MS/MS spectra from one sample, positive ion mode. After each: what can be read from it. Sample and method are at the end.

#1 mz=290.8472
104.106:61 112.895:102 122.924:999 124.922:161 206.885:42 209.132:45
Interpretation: Reads as inorganic or metal-containing ion. Confidence 0.80. Retention time: 0.2 min.

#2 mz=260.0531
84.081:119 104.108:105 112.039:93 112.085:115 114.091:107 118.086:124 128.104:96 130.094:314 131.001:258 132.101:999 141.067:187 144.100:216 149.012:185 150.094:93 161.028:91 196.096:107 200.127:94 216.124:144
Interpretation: By mass alone: 118.086 C5H12NO2+, 104.108 C5H14NO+. Formula: undetermined. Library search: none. Retention time: 0.3 min.

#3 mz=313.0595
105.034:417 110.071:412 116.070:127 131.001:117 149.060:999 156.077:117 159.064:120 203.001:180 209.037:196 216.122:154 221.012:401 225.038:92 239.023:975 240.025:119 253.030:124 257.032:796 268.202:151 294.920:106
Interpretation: By mass alone: 116.070 C5H10NO2+. Ranked ion formulas (unconfirmed): C13H14ClN2O5+ 0.10. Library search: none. Retention time: 1.1 min.

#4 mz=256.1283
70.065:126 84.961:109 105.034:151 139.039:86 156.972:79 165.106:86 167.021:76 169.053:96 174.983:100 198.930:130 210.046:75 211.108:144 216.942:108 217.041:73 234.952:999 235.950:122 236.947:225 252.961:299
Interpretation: Mass differences fit CH3NO to 211.108. By mass alone: 70.065 C4H8N+. Formula: undetermined. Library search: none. Retention time: 1.7 min.

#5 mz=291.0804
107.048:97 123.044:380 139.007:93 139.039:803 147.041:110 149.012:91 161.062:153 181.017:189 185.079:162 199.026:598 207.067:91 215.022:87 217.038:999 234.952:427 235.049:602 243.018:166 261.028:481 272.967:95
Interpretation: Reads as metal adduct ion. Confidence 0.51. Retention time: 1.9 min.

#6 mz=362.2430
72.082:22[C4H10N+] 84.082:46[C5H10N+] 102.093:20[C5H12NO+] 105.034:40[C7H5O+] 116.072:94[C5H10NO2+] 120.081:285[C8H10N+] 121.085:38 137.059:21 146.118:45[C7H16NO2+] 159.065:17 163.076:37[C10H11O2+] 186.091:97[C12H12NO+] 219.151:74[C13H19N2O+] 233.071:18 243.088:16 344.202:35 360.199:15 362.244:999[C18H33N3NaO3+ precursor]
Interpretation: Tentatively O=C1CCCCCNC(=O)CCCCCNC(=O)CCCCCN1 (C18H33N3O3, [M+Na]+). This ion alone may not settle the call. Confidence 0.60. Retention time: 2.7 min.

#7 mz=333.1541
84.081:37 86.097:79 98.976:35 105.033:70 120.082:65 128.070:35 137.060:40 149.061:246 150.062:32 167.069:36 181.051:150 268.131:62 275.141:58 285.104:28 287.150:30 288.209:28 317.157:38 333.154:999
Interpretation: Mass differences fit CH2O2 to 287.150. By mass alone: 86.097 C5H12N+, 84.081 C5H10N+. Commonly read as 86.097 (leucine or isoleucine immonium), though other structures fit. Ranked ion formulas (unconfirmed): C16H21N4O4+ 0.10. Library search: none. Retention time: 2.8 min.

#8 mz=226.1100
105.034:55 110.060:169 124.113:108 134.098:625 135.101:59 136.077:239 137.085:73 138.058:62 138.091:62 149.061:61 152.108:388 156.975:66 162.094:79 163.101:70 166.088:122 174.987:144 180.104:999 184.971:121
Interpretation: Mass differences fit CH2O2 to 180.104, C2H4O2 to 166.088, C2H2O3 to 152.108. By mass alone: 124.113 C8H14N+. Ranked ion formulas (unconfirmed): C11H16NO4+ 0.21. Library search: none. Retention time: 2.9 min.

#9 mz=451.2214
213.046:5 225.113:18[C12H17O4+] 231.058:12 233.082:21[C13H13O4+] 239.064:7 239.093:26[C12H15O5+] 249.067:11 257.074:7 277.107:11 279.125:7 299.083:11 317.095:5 393.216:208 394.220:43 395.219:5 451.222:999[C24H32N2NaO5+ precursor]
Interpretation: Best ion formula, uncertain: C24H32N2NaO5+. Confidence 0.54. Retention time: 3.0 min.
Ranked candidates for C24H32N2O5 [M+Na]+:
Bedoradrine, CN(C)C(=O)COc1ccc2c(c1)CC(NCC(O)c1ccc(O)c(CCO)c1)CC2: 0.10
none of these: 0.90

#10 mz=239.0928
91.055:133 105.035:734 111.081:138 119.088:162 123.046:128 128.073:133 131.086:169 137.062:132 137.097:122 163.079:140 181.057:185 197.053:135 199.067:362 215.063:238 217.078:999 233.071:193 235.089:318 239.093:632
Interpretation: Formula: undetermined. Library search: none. Retention time: 3.0 min.

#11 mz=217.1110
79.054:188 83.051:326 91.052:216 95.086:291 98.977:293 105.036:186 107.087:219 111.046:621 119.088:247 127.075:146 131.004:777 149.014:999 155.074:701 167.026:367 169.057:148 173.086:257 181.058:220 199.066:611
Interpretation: By mass alone: 111.046 C6H7O2+, 107.087 C8H11+. Formula: undetermined. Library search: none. Retention time: 3.0 min.

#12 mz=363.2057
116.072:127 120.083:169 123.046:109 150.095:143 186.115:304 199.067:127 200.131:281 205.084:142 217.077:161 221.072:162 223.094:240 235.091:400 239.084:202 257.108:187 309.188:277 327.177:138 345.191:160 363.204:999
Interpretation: By mass alone: 116.072 C5H10NO2+. Ranked ion formulas (unconfirmed): C15H31N4O4S+ 0.13. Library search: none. Retention time: 3.0 min.

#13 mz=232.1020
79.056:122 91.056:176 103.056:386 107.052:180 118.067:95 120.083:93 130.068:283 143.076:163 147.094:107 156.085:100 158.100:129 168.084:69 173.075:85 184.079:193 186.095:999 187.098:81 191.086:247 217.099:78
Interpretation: Mass differences fit CH2O2 to 186.095, C2H2O3 to 158.100. Ranked ion formulas (unconfirmed): C10H18NO3S+ 0.68. If right, neutral C10H17NO3S, [M+H]+. Assuming C10H18NO3S+: fragments: 186.095 C9H16NOS+, 184.079 C9H14NOS+, 168.084 C9H14NS+, 158.100 C8H16NS+, 156.085 C8H14NS+, 130.068 C6H12NS+, 120.083 C5H14NS+, 118.067 C5H12NS+, 107.052 C4H11OS+, 103.056 C5H11S+, 91.056 C4H11S+. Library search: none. Retention time: 3.1 min.

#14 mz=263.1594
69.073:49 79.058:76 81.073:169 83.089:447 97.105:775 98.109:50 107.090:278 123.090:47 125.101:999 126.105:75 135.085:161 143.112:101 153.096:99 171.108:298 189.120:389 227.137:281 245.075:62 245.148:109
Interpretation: Best ion formula, uncertain: C14H24NaO3+. This spectrum alone may not be enough to confirm it. Some main peaks are unassigned, so the spectrum may be mixed. Retention time: 3.4 min.

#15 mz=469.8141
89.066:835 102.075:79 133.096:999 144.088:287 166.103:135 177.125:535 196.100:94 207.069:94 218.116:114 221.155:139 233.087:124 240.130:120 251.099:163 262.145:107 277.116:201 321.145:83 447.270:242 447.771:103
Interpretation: By mass alone: 133.096 C5H13N2O2+. Formula: undetermined. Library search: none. Retention time: 3.8 min.

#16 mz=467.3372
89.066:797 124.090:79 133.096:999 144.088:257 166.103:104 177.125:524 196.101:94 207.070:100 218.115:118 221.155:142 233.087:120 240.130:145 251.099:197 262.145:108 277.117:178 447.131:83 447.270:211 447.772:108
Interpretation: By mass alone: 133.096 C5H13N2O2+. Formula: undetermined. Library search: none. Retention time: 3.8 min.

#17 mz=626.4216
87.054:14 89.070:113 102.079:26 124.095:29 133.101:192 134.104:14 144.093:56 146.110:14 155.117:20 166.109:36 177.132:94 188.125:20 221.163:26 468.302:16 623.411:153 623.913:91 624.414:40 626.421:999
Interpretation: By mass alone: 89.070 C3H9N2O+, 87.054 C3H7N2O+. Formula: undetermined. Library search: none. Retention time: 4.1 min.

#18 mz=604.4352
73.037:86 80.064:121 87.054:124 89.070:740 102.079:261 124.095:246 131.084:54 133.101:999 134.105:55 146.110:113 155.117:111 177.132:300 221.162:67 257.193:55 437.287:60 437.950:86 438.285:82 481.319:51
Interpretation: By mass alone: 89.070 C3H9N2O+, 87.054 C3H7N2O+. Formula: undetermined. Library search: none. Retention time: 4.1 min.

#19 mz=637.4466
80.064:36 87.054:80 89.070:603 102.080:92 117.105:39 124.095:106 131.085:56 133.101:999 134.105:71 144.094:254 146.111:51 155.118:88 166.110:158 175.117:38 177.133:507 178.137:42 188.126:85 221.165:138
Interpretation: By mass alone: 89.070 C3H9N2O+, 87.054 C3H7N2O+. Formula: undetermined. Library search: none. Retention time: 4.1 min.

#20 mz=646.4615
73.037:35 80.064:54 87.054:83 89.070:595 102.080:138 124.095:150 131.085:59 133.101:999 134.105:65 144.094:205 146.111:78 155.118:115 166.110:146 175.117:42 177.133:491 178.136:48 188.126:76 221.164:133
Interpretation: By mass alone: 89.070 C3H9N2O+, 87.054 C3H7N2O+. Formula: undetermined. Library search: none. Retention time: 4.1 min.

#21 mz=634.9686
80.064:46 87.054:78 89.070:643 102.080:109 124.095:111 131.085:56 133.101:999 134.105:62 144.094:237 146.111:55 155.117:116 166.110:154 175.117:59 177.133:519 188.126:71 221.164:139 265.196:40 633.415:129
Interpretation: By mass alone: 89.070 C3H9N2O+, 87.054 C3H7N2O+. Formula: undetermined. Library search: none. Retention time: 4.1 min.

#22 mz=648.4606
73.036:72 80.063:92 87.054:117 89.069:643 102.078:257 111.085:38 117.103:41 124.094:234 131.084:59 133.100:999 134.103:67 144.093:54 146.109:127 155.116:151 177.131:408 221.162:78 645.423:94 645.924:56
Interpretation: By mass alone: 89.069 C3H9N2O+, 87.054 C3H7N2O+. Formula: undetermined. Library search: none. Retention time: 4.1 min.

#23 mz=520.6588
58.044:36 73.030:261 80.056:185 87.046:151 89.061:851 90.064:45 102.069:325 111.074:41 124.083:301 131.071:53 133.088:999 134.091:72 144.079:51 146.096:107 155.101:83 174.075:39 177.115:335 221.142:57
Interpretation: By mass alone: 89.061 C4H9O2+, 87.046 C4H7O2+, 73.030 C3H5O2+. Commonly read as 89.061 (polyethylene glycol unit), though other structures fit. Formula: undetermined. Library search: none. Retention time: 4.3 min.

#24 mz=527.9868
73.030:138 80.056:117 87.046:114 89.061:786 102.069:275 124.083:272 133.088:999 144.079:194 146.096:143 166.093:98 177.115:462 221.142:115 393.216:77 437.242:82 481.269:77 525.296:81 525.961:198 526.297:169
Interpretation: By mass alone: 89.061 C4H9O2+, 87.046 C4H7O2+, 73.030 C3H5O2+. Commonly read as 89.061 (polyethylene glycol unit), though other structures fit. Formula: undetermined. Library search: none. Retention time: 4.3 min.

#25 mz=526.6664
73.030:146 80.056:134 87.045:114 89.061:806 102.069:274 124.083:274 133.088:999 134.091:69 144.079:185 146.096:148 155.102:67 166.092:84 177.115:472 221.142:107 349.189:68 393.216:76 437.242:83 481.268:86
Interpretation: By mass alone: 89.061 C4H9O2+, 87.045 C4H7O2+, 73.030 C3H5O2+. Commonly read as 89.061 (polyethylene glycol unit), though other structures fit. Formula: undetermined. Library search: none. Retention time: 4.3 min.

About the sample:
Organism or sample type: Homo sapiens
Instrument: impact
Run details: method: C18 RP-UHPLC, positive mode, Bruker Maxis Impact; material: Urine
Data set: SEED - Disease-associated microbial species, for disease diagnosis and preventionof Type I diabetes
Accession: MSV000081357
